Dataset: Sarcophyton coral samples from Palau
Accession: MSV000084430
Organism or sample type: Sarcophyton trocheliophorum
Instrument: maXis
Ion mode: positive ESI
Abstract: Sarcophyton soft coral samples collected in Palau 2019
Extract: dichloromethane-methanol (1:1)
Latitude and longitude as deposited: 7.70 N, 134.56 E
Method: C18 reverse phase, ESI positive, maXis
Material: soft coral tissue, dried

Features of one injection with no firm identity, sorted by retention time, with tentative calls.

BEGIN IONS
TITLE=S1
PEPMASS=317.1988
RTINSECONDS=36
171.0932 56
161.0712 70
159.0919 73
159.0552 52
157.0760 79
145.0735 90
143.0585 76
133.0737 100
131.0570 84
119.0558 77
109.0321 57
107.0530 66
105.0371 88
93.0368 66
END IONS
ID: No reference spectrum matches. Formula: undetermined. By mass alone: 157.0760 C10H9N2+.

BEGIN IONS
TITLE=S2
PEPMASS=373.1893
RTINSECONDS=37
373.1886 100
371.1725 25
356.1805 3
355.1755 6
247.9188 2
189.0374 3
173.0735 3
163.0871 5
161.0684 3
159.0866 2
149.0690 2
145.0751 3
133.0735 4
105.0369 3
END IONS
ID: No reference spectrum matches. Formula candidates: C17H30N2O5P+, score 0.10.

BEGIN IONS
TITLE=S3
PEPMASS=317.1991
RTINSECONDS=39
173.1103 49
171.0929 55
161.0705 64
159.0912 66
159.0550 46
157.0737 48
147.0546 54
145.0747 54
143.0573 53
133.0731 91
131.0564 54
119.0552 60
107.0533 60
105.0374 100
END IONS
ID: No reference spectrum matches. Formula: undetermined.

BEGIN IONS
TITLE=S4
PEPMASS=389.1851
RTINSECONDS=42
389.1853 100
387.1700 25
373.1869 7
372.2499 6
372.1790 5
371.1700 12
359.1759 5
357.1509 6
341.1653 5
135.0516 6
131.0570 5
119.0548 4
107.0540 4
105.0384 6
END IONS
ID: Ion formula probably C24H25N2O3+. Possibly formed in the source.

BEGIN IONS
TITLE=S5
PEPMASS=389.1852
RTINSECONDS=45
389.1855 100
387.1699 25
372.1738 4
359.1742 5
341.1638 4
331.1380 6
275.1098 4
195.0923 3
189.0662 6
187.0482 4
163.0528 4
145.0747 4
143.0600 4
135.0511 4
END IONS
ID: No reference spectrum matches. Formula: undetermined. Precursor loses CH2O to 359.1742. By mass alone: 143.0600 C9H7N2+.

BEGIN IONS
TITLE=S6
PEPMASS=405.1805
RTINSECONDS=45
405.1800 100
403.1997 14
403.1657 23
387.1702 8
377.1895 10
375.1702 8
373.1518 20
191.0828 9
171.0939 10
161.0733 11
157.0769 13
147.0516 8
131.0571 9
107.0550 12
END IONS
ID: Ion formula probably C24H25N2O4+. A better scan would help confirm this.

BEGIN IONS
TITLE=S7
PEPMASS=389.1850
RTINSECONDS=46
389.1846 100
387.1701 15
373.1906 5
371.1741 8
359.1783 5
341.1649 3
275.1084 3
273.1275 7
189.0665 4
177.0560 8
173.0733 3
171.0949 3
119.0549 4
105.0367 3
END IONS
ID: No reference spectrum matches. Formula: undetermined. Precursor loses H2O to 371.1741.

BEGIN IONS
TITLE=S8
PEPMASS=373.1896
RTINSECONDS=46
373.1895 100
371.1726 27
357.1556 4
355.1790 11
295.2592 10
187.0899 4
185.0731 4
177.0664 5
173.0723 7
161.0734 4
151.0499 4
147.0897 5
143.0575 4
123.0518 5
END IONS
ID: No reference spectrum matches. Formula: undetermined. Precursor loses H2O to 355.1790.

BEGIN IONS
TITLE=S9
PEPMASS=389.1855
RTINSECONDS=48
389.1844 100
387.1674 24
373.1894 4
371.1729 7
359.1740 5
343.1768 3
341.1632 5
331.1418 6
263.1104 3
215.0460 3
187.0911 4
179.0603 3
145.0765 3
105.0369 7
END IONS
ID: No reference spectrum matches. Formula: undetermined. Precursor loses CH2O to 359.1740. By mass alone: 145.0765 C9H9N2+.

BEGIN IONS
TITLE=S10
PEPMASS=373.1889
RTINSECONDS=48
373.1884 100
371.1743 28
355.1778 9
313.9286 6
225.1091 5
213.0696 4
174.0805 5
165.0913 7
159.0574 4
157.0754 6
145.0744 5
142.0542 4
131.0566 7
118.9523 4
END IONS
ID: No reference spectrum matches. Formula: undetermined. Precursor loses H2O to 355.1778. By mass alone: 165.0913 C10H13O2+.

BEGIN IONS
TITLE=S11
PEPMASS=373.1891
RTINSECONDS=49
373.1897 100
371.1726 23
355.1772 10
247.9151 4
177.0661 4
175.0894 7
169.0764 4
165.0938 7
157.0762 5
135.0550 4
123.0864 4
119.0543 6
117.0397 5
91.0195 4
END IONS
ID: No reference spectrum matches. Formula: undetermined. Precursor loses H2O to 355.1772. By mass alone: 169.0764 C11H9N2+, 157.0762 C10H9N2+.

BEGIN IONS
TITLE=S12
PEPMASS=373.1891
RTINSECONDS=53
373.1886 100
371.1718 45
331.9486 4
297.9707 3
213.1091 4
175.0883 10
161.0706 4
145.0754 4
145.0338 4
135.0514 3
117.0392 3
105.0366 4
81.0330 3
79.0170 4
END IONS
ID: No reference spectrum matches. Formula candidates: C17H30N2O5P+, score 0.12. By mass alone: 145.0754 C9H9N2+.

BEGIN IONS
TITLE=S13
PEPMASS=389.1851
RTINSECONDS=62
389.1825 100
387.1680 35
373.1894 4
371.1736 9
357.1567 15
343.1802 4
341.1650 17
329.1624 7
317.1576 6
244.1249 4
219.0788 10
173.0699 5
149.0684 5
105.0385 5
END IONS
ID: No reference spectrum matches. Formula: undetermined. Precursor loses H2O to 371.1736, C2H4O2 to 329.1624.

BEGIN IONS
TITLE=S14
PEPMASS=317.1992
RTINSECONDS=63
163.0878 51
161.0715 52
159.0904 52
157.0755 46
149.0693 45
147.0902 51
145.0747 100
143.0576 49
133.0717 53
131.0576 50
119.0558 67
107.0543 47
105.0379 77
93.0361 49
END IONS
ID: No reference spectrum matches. Formula: undetermined. By mass alone: 157.0755 C10H9N2+.

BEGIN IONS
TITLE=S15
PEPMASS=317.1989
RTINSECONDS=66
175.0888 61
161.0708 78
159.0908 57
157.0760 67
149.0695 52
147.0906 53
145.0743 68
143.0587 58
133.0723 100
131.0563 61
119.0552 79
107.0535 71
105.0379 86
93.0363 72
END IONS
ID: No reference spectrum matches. Formula: undetermined. By mass alone: 157.0760 C10H9N2+.

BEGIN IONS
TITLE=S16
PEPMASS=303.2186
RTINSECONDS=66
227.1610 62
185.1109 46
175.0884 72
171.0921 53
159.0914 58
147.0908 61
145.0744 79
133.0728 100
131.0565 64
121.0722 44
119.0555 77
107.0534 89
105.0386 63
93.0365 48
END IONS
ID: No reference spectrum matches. Formula: undetermined. By mass alone: 171.0921 C11H11N2+.

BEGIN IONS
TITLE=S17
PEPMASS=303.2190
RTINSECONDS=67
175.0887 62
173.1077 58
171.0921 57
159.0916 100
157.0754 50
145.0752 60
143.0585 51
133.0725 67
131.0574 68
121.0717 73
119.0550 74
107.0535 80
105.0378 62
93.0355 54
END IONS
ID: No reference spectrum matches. Formula: undetermined. By mass alone: 173.1077 C11H13N2+, 171.0921 C11H11N2+.

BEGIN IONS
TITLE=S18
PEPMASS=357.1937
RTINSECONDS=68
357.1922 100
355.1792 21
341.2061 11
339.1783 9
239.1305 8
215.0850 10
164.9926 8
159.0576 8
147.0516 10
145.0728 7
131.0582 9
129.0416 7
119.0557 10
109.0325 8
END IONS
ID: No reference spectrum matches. Formula: undetermined.

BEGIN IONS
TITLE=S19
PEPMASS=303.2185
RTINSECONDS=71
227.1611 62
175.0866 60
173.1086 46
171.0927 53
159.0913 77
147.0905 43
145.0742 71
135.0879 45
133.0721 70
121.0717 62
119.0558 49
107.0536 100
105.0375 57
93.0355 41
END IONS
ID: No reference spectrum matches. Formula: undetermined.

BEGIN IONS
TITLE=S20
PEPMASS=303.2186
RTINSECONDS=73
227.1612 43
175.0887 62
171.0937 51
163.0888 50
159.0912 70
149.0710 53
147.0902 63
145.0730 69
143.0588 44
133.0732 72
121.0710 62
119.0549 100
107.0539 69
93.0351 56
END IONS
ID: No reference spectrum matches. Formula: undetermined.

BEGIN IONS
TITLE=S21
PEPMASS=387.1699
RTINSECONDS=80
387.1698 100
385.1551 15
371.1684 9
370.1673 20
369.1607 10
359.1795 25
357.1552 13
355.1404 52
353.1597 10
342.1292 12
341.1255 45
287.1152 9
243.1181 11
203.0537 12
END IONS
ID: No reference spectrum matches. Formula: undetermined.

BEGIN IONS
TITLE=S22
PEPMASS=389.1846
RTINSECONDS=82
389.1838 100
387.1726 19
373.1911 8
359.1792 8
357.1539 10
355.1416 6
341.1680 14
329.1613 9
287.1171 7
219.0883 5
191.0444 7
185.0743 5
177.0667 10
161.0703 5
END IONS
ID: Ion formula probably C19H26ClN6O+. A better scan would help confirm this.

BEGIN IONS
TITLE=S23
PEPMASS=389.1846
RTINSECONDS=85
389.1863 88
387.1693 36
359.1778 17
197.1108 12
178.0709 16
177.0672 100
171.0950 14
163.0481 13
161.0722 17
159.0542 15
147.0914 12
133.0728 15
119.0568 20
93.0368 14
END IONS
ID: Tentatively purvalanol A, CC(C)C(CO)Nc1nc(Nc2cccc(Cl)c2)c2ncn(C(C)C)c2n1 or a related isomer (C19H25ClN6O, [M+H]+). A better scan would help confirm this.
Candidates for C19H25ClN6O [M+H]+, with the chance of each: purvalanol A, CC(C)C(CO)Nc1nc(Nc2cccc(Cl)c2)c2ncn(C(C)C)c2n1 0.31; none of these 0.69

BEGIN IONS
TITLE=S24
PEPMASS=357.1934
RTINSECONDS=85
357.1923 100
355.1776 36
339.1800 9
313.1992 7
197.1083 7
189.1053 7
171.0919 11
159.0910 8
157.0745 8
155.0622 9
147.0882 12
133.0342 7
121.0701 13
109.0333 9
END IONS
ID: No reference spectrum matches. Formula: undetermined. By mass alone: 171.0919 C11H11N2+.

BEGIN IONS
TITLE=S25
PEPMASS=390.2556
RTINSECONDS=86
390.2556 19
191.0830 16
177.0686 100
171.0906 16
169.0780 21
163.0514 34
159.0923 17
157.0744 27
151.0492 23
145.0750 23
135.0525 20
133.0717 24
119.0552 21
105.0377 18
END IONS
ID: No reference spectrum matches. Formula: undetermined.

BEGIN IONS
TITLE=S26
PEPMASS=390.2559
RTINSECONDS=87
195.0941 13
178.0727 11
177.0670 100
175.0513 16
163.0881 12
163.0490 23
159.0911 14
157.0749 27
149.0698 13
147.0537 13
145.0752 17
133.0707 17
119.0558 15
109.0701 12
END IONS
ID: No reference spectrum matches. Formula: undetermined.

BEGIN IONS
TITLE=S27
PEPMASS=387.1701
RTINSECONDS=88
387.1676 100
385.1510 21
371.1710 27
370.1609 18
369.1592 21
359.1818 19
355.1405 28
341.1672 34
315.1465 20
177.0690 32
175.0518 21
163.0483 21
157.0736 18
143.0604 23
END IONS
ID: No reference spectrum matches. Formula: undetermined. Precursor loses H2O to 369.1592. By mass alone: 143.0604 C9H7N2+.

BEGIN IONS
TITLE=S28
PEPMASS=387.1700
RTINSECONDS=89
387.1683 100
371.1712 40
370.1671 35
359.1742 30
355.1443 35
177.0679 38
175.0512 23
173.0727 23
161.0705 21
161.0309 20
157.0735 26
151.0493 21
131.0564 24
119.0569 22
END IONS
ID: Ion formula probably C24H23N2O3+. A better scan would help confirm this.

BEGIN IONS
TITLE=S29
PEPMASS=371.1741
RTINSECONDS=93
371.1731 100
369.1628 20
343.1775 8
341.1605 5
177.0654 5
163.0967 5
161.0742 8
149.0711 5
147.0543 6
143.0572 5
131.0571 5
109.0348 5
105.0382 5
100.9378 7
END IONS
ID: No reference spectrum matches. Formula: undetermined. Precursor loses CO to 343.1775. By mass alone: 163.0967 C7H15O4+.
